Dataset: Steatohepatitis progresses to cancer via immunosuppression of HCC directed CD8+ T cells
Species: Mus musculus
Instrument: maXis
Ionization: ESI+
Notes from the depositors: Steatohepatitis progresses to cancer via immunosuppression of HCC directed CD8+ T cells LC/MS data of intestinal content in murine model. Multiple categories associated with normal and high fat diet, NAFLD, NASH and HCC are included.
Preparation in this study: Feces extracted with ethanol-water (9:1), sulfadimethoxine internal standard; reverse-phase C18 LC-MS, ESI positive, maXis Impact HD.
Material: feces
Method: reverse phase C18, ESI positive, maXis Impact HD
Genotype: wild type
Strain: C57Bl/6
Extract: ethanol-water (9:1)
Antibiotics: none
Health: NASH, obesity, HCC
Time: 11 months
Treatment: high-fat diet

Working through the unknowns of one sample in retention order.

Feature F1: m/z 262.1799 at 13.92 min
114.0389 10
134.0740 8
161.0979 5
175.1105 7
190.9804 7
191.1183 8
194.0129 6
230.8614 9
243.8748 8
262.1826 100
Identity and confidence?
Ion formula probably C16H24NO2+. A better scan would help confirm this.

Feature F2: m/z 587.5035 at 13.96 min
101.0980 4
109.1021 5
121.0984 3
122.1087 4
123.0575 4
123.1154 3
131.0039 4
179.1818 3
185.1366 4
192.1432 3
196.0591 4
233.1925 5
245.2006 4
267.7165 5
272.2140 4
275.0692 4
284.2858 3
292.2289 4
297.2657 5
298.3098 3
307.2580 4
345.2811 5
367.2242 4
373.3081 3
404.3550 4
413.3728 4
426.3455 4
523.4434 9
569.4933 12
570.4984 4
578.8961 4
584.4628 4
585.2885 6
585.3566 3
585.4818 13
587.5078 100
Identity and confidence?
Ion formula probably C38H67O4+.

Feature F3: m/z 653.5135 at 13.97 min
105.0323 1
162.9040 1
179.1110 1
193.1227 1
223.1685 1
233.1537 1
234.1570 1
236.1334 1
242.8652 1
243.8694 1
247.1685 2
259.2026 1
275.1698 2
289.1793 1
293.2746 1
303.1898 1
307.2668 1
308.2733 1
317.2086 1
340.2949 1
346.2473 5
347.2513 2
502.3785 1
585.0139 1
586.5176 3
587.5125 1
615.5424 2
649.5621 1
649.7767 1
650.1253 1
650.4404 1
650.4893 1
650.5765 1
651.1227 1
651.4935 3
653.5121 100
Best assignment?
Ion formula probably C40H70NaO5+. This ion alone may not settle the call.

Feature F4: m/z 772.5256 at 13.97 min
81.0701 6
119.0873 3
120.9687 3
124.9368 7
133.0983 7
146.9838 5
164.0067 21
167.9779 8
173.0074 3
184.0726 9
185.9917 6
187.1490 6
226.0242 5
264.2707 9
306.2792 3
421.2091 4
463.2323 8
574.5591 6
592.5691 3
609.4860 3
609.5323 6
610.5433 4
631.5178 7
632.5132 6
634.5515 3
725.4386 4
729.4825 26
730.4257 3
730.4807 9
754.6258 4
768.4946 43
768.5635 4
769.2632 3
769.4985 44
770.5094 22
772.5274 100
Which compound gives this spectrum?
Ion formula probably C43H76NNaO7P+.

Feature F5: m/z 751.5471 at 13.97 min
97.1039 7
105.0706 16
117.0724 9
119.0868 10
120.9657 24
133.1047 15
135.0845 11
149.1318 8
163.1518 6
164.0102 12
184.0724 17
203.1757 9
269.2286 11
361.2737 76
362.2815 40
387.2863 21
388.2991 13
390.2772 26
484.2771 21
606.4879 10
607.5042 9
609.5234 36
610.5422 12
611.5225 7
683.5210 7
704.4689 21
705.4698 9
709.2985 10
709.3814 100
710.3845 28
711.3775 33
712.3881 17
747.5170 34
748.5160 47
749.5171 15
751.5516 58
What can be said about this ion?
Ion formula probably C43H77NO7P+. The selected precursor is its M+1 isotope peak.

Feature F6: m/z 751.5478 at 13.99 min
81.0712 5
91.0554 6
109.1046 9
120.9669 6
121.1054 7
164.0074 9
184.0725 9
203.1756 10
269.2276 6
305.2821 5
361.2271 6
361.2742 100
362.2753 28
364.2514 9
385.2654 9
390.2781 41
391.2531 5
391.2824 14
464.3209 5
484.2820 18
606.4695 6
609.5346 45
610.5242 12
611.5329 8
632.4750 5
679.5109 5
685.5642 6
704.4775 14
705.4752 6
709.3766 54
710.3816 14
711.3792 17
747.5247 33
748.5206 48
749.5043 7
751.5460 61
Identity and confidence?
Ion formula probably C43H77NO7P+. The selected precursor is its M+1 isotope peak.

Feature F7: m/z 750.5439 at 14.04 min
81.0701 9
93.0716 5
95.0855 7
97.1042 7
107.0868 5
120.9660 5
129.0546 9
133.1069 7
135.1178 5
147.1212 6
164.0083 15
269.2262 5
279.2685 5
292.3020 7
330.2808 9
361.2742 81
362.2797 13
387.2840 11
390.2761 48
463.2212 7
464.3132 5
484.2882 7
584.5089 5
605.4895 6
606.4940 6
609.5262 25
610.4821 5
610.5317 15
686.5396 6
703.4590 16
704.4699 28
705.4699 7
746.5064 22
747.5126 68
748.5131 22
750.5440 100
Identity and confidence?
The ion is C43H77NO7P+. A better scan would help confirm this.

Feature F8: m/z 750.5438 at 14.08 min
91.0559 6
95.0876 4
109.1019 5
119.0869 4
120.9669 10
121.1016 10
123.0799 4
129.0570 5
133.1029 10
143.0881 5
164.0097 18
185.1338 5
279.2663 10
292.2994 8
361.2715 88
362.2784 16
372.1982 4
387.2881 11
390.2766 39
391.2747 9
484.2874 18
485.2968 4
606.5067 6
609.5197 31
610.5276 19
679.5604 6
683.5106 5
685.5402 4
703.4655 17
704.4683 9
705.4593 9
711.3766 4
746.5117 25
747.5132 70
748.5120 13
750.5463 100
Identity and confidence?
Ion formula probably C43H77NO7P+. A better scan would help confirm this.
